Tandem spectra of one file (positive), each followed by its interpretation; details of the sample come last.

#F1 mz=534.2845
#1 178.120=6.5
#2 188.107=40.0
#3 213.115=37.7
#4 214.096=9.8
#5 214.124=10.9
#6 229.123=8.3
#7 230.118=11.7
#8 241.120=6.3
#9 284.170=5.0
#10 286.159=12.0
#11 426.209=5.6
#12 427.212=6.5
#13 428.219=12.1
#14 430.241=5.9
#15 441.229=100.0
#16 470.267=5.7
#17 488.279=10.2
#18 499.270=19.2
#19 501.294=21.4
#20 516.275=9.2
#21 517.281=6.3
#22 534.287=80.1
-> Best ion formula, uncertain: C32H40NO6+. Retention 802 s.
Peaks: 188.107 C12H14NO+; 213.115 C14H15NO+•; 230.118 C14H16NO2+; 286.159 C21H20N+; 427.212 C25H31O6+; 428.219 C25H32O6+•; 470.267 C31H36NO3+ (CH2O2 + H2O lost); 488.279 C31H38NO4+ (CH2O2 lost); 499.270 C32H37NO4+•; 516.275 C32H38NO5+ (H2O lost); 534.287 C32H40NO6+ (precursor)

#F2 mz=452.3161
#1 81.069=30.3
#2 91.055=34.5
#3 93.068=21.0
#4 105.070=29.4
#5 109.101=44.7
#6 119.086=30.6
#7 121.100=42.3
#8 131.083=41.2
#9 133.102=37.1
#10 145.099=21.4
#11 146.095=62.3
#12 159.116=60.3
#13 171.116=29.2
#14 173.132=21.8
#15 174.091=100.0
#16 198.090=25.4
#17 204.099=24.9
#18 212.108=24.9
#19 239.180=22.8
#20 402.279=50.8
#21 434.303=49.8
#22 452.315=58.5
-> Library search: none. No formula scored well. Small ions: 173.132 C13H17+, 171.116 C13H15+, 159.116 C12H15+, 133.102 C10H13+, 121.100 C9H13+, 119.086 C9H11+, 109.101 C8H13+, 105.070 C8H9+, 91.055 C7H7+, 81.069 C6H9+. Possible markers: 91.055 (benzyl or tropylium). Retention 821 s.

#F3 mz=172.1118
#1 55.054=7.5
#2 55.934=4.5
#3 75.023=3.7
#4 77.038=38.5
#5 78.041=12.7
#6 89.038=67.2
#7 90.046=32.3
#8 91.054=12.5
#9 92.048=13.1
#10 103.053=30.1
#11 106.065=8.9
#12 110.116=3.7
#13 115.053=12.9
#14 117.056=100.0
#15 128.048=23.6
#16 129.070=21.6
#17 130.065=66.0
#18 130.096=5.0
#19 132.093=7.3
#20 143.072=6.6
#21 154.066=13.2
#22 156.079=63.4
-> C12H14N+; most likely C12H13N as [M+H]+. No structure assigned. Retention 827 s.
Peaks: 55.054 C4H7+; 77.038 C6H5+ (C6H9N lost); 89.038 C7H5+ (C5H9N lost); 90.046 C7H6+•; 91.054 C7H7+ (C5H7N lost); 106.065 C7H8N+ (C5H6 lost); 117.056 C8H7N+•; 129.070 C10H9+ (C2H5N lost); 130.065 C9H8N+ (C3H6 lost)

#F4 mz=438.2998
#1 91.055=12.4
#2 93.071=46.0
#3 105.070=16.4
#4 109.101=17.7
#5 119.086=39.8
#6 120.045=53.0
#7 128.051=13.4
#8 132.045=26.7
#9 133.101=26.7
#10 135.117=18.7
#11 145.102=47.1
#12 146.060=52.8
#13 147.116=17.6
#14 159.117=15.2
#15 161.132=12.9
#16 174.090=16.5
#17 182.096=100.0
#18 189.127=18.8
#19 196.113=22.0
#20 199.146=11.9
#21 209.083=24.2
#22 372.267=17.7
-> C28H40NO3+; most likely C28H39NO3 as [M+H]+. No structure assigned. Retention 829 s.
Peaks: 93.071 C7H9+; 105.070 C8H9+; 109.101 C8H13+; 119.086 C9H11+; 120.045 C7H6NO+; 132.045 C8H6NO+; 133.101 C10H13+; 135.117 C10H15+; 145.102 C11H13+; 146.060 C9H8NO+; 147.116 C11H15+; 159.117 C12H15+; 161.132 C12H17+; 182.096 C13H12N+; 189.127 C13H17O+; 209.083 C14H11NO+•; 372.267 C27H34N+ (CH6O3 lost)

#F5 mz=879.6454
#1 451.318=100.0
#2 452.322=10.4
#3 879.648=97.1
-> Tentatively Ergosterol peroxide, CC(C)C(C)C=CC(C)C1CCC2C1(C)CCC1C23C=CC2(CC(O)CCC12C)OO3 (C28H44O3, [2M+Na]+). Class: Steroids and steroid derivatives. This ion alone may not settle the call. Retention 840 s.

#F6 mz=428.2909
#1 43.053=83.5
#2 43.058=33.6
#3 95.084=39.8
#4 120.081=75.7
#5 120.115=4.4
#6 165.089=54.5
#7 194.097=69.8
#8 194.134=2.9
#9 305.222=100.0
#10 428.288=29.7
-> C28H39NNaO+; most likely C28H39NO as [M+Na]+. No structure assigned. This ion alone may not settle the call. Retention 845 s.
Peaks: 120.081 C8H10N+; 194.097 C14H12N+; 428.288 C28H39NNaO+ (precursor)

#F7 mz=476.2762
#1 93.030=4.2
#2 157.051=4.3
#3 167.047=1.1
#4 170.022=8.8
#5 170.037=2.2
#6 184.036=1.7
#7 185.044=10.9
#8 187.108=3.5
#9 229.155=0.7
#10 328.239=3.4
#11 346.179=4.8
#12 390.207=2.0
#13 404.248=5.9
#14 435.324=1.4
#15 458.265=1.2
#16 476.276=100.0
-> Best ion formula, uncertain: C28H39NNaO4+. This ion alone may not settle the call. Retention 846 s.

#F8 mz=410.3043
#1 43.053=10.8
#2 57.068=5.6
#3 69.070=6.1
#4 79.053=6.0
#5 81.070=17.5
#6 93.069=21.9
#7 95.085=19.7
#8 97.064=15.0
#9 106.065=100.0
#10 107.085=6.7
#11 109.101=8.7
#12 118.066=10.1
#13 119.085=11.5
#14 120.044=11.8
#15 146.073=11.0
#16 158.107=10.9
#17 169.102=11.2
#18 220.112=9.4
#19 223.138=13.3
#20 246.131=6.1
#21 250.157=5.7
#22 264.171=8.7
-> Best ion formula, uncertain: C27H40NO2+. Retention 856 s.
Candidates for C27H39NO2 [M+H]+, with the chance of each: 0.14 N-[4-(hydroxymethyl)phenyl]icosa-5,8,11,14-tetraenamide, CCCCCC=CCC=CCC=CCC=CCCCC(=O)Nc1ccc(CO)cc1; 0.06 CC1(O)CCC2C(CCC3C2CCC2(C)C(C(=O)CNc4ccccc4)CCC32)C1; 0.80 none of these
Peaks: 69.070 C5H9+; 81.070 C6H9+; 93.069 C7H9+; 95.085 C7H11+; 97.064 C6H9O+; 106.065 C7H8N+; 107.085 C8H11+; 109.101 C8H13+; 119.085 C9H11+; 120.044 C7H6NO+; 146.073 C10H10O+•; 220.112 C16H14N+

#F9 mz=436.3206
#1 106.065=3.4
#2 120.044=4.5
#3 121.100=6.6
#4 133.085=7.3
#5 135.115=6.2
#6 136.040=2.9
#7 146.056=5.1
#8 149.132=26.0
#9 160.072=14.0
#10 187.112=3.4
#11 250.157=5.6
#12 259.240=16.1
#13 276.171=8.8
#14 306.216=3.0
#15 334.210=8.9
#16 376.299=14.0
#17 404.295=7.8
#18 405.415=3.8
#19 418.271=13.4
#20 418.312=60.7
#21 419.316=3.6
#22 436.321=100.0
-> Best ion formula, uncertain: C29H42NO2+. Retention 857 s.
Peaks: 106.065 C7H8N+; 120.044 C7H6NO+; 136.040 C7H6NO2+; 149.132 C11H17+; 187.112 C13H15O+; 259.240 C19H31+; 376.299 C27H38N+ (C2H4O2 lost); 404.295 C28H38NO+ (CH4O lost); 418.312 C29H40NO+ (H2O lost); 436.321 C29H42NO2+ (precursor)

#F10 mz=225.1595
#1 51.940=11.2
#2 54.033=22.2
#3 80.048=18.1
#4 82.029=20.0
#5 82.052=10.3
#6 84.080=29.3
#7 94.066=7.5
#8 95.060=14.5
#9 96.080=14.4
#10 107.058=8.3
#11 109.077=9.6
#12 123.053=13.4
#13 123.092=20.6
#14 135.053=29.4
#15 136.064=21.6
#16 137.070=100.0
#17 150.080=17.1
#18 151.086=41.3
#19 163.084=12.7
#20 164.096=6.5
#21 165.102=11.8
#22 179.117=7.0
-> C12H21N2O2+; most likely C12H20N2O2 as [M+H]+. No structure assigned. Retention 883 s.
Candidates for C12H20N2O2 [M+H]+, with the chance of each: 0.12 Deoxyneo-beta-hydroxyaspergillic acid, CC(C)Cc1ncc(CC(C)(C)O)[nH]c1=O; 0.04 CC(C)Cc1cnc(CC(C)(C)O)c(=O)[nH]1 (in silico); 0.84 none of these
Peaks: 54.033 C3H4N+; 82.029 C4H4NO+; 84.080 C5H10N+; 95.060 C5H7N2+; 96.080 C6H10N+; 109.077 C6H9N2+; 123.092 C7H11N2+; 136.064 C7H8N2O+•; 137.070 C7H9N2O+ (C5H12O lost); 151.086 C8H11N2O+ (C4H10O lost); 165.102 C9H13N2O+ (C3H8O lost); 179.117 C10H15N2O+ (C2H6O lost)

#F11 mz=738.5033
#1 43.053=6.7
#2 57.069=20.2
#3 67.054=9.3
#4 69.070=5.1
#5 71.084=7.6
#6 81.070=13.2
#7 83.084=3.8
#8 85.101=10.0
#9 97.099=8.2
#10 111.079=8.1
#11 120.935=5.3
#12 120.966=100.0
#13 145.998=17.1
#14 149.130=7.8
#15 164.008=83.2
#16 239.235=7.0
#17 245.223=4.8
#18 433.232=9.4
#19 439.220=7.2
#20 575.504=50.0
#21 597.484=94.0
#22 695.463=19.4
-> Ion formula C39H74NNaO8P+; adduct and structure open. Class: Glycerophospholipids. Retention 907 s.
Peaks: 57.069 C4H9+; 67.054 C5H7+; 69.070 C5H9+; 81.070 C6H9+; 85.101 C6H13+; 111.079 C5H12NaO+; 145.998 C2H6NNaO3P+; 164.008 C2H8NNaO4P+; 239.235 C16H31O+; 433.232 C19H39NaO7P+; 439.220 C21H37NaO6P+; 575.504 C37H67O4+; 597.484 C37H66NaO4+; 695.463 C37H69NaO8P+ (C2H5N lost)

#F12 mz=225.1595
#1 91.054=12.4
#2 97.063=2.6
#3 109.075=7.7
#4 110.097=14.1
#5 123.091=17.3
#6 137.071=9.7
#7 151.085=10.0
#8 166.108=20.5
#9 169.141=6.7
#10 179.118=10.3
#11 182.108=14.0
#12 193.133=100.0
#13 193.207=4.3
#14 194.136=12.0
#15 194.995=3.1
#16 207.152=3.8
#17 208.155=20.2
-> C12H21N2O2+; most likely C12H20N2O2 as [M+H]+. No structure assigned. A better scan would help confirm this. Retention 933 s.
Candidates for C12H20N2O2 [M+H]+, with the chance of each: 0.40 Aspergillic acid, CCC(C)c1cnc(CC(C)C)c(=O)n1O; 0.08 3,6-di(butan-2-yl)-1-hydroxypyrazin-2-one, CCC(C)c1ncc(C(C)CC)n(O)c1=O; 0.52 none of these
Peaks: 91.054 C7H7+; 109.075 C6H9N2+; 123.091 C7H11N2+; 137.071 C7H9N2O+ (C5H12O lost); 179.118 C10H15N2O+ (C2H6O lost); 193.133 C11H17N2O+ (CH4O lost)

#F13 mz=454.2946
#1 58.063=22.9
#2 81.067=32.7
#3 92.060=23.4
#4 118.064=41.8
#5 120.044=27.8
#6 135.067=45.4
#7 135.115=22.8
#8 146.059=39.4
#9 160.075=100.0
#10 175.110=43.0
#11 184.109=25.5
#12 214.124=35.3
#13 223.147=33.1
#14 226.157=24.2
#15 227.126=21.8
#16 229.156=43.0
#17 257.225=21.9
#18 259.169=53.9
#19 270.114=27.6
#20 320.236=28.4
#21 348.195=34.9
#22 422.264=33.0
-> Best ion formula, uncertain: C28H40NO4+. Retention 950 s.
Peaks: 118.064 C8H8N+; 120.044 C7H6NO+; 135.067 C8H9NO+•; 146.059 C9H8NO+; 160.075 C10H10NO+; 223.147 C17H19+; 257.225 C19H29+; 259.169 C17H23O2+; 320.236 C23H30N+

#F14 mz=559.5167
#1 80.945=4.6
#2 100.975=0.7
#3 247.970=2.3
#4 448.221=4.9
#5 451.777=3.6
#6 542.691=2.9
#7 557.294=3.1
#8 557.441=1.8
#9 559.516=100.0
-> Likely inorganic or metal-containing ion. Retention 953 s.

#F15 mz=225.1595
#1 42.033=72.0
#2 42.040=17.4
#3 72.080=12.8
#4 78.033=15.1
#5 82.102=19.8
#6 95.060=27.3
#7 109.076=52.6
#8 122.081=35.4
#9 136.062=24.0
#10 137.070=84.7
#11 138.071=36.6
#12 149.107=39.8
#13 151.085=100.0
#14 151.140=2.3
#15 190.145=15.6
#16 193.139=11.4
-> Best ion formula, uncertain: C12H21N2O2+. Retention 959 s.
Candidates for C12H20N2O2 [M+H]+, with the chance of each: 0.16 Deoxyneo-beta-hydroxyaspergillic acid, CC(C)Cc1ncc(CC(C)(C)O)[nH]c1=O; 0.84 none of these
Peaks: 72.080 C4H10N+; 78.033 C5H4N+; 95.060 C5H7N2+; 109.076 C6H9N2+; 136.062 C7H8N2O+•; 137.070 C7H9N2O+ (C5H12O lost); 149.107 C9H13N2+ (C3H8O2 lost); 151.085 C8H11N2O+ (C4H10O lost)

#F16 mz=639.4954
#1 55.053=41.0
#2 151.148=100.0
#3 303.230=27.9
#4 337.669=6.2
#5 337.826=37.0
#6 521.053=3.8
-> Best ion formula, uncertain: C41H67O5+. Retention 965 s.
Peaks: 55.053 C4H7+; 151.148 C11H19+; 303.230 C20H31O2+

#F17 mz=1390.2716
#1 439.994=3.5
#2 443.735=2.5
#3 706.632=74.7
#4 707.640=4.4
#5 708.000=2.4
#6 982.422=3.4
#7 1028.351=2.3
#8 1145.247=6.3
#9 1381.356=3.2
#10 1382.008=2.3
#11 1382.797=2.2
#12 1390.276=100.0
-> Ion formula C84H170N2NaO10+; adduct and structure open. This ion alone may not settle the call. Retention 984 s.

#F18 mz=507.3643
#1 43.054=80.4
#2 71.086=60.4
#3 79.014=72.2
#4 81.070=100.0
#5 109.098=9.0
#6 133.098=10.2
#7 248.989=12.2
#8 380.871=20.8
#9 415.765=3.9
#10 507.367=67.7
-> Best ion formula, uncertain: C28H52NaO6+. Retention 988 s.
Peaks: 43.054 C3H7+; 71.086 C5H11+; 79.014 C3H4NaO+; 81.070 C6H9+; 507.367 C28H52NaO6+ (precursor)

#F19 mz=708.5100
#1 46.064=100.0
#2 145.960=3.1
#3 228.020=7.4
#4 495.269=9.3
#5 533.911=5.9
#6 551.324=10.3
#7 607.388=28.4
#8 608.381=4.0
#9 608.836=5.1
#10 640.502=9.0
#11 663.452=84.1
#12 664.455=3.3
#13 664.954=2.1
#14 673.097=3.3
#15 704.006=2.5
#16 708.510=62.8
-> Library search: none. No formula scored well. Losses from the precursor: C2H7N to 663.452. Small ions: 46.064 C2H8N+. Retention 1002 s.

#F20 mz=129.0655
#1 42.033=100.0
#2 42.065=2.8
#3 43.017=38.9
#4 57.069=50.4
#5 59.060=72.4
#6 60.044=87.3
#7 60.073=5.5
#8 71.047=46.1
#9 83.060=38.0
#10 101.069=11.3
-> C5H9N2O2+; most likely C5H8N2O2 as [M+H]+. No structure assigned. A better scan would help confirm this. Retention 1016 s.
Peaks: 42.033 C2H4N+ (C3H5NO2 lost); 57.069 C4H9+ (CN2O2 lost); 59.060 C2H7N2+ (C3H2O2 lost); 60.044 C2H6NO+ (C3H3NO lost); 83.060 C4H7N2+ (CH2O2 lost)

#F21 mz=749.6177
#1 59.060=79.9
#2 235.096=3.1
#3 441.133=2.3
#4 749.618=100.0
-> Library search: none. Ranked ion formulas (unconfirmed): C48H81N2O4+ (score 0.13, explains 77%). Small ions: 59.060 C2H7N2+. Retention 1024 s.

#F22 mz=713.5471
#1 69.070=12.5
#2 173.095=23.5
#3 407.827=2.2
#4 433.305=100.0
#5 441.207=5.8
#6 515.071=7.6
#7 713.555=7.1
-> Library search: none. Ranked ion formulas (unconfirmed): C41H78O7P+ (score 0.65, explains 71%). Top candidate: [M+H]+ of C41H77O7P. Assuming C41H78O7P+: fragment formulas: 433.305 C23H46O5P+, 173.095 C12H13O+, 69.070 C5H9+. Retention 1026 s.

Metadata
Organism: Aspergillus section Flavi
MS platform: Agilent Quadrupole Time-of-Flight LC/MS
Preparation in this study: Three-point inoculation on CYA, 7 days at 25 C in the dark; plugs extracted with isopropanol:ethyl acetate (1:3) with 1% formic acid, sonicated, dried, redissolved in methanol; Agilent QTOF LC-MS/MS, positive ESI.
Time: 7 days
Extract: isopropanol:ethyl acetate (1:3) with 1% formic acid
Medium: Czapek yeast agar (CYA)
Material: agar culture plugs
Data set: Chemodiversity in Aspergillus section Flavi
